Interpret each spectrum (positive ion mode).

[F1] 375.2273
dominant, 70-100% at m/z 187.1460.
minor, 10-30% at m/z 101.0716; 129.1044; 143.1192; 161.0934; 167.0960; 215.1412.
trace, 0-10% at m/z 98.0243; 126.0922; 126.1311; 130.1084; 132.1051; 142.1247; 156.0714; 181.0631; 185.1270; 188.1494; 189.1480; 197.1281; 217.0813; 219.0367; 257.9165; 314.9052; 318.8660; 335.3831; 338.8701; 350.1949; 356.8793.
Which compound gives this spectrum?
Ion formula probably C16H31N4O6+. Estimated probability 0.57. Retention time: 1.6 min.
Peak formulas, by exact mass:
219.0367: C5H7N4O6+
215.1412: C10H19N2O3+
187.1460: C9H19N2O2+
161.0934: C6H13N2O3+
143.1192: C7H15N2O+
126.0922: C7H12NO+
101.0716: C4H9N2O+
98.0243: C4H4NO2+

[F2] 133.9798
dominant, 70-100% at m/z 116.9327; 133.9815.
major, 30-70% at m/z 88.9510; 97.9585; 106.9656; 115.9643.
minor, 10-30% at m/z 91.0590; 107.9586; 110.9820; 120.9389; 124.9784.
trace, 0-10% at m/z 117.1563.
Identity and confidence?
Likely inorganic or metal-containing ion. Estimated probability 0.80. Retention time: 1.6 min.

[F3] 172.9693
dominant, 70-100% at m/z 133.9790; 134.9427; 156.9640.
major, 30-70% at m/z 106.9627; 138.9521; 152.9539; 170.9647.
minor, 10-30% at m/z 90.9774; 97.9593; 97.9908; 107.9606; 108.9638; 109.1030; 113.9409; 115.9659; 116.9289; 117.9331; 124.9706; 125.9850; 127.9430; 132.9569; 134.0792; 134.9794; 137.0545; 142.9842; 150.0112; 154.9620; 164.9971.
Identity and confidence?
Likely inorganic or metal-containing ion. Estimated probability 0.65. Retention time: 1.6 min.

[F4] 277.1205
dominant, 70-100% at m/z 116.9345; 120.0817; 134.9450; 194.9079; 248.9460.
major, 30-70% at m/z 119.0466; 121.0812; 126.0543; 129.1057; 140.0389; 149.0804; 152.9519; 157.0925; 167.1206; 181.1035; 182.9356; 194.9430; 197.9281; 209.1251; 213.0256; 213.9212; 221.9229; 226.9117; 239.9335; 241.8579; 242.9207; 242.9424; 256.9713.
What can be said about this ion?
Ion formula probably C14H17N2O4+. This ion alone may not settle the call. Much of the strong signal is not assigned to this ion. Retention time: 1.6 min.

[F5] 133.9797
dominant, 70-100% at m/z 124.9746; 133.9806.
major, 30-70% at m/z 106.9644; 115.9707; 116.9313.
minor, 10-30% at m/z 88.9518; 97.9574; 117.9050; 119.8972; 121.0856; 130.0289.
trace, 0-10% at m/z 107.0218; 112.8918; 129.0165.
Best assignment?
Likely inorganic or metal-containing ion. Estimated probability 0.80. Retention time: 1.6 min.

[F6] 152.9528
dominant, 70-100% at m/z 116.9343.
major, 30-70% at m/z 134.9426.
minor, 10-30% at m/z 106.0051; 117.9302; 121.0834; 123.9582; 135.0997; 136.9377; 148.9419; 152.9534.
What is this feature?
Likely inorganic or metal-containing ion. Estimated probability 0.80. Retention time: 1.6 min.

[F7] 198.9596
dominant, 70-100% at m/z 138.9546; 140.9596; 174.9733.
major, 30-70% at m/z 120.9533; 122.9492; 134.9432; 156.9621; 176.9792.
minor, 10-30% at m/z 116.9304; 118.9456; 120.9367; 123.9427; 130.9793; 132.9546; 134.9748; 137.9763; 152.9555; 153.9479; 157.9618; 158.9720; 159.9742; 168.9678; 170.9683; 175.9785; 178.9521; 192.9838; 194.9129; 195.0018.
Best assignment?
Likely inorganic or metal-containing ion. Estimated probability 0.65. Retention time: 1.6 min.

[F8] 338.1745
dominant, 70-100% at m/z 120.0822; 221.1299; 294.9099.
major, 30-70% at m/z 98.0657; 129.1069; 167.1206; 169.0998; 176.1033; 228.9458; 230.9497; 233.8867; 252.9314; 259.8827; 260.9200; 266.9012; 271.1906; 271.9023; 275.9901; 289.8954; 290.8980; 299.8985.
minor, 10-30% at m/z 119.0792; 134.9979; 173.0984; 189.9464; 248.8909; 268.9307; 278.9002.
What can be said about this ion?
Unassigned. Retention time: 1.6 min.

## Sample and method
Organism: Homo sapiens
MS platform: maXis
Preparation in this study: Mucus samples analysed by UPLC-MS/MS on a maXis QTOF instrument.
Study design: Mucus samples from cystic fibrosis patients (paired lung and sinus), non-CF sinusitis patients and healthy controls were profiled by LC-MS/MS. The design allows comparing sample site (lung vs sinus) within patients.
Material: sinus mucus
Dataset: CF sinusitis samples
Keywords: cystic fibrosis, sinusitis, sputum
